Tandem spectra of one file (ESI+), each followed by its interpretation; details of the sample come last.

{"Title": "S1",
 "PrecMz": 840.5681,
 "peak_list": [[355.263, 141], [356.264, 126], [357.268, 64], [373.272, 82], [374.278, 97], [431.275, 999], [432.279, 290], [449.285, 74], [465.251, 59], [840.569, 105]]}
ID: Composition C48H80NaO10+; not identified further. What was isolated is the M+1 isotope of that ion. Confidence 0.93. RT = 340 s

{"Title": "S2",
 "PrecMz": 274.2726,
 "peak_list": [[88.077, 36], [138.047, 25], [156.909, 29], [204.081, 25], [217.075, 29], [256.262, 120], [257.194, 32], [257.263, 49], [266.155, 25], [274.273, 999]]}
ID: Composition C16H36NO2+; not identified further. RT = 343 s

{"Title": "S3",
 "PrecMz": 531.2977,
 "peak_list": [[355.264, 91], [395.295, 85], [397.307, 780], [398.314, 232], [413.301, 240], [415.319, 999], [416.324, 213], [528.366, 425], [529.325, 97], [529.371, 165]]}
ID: Tentative composition C27H47O8S+. This scan alone may not settle the call. Some main peaks are unassigned, so the spectrum may be mixed. RT = 343 s

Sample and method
Organism or sample type: Mus musculus
Acquired on: maXis
Preparation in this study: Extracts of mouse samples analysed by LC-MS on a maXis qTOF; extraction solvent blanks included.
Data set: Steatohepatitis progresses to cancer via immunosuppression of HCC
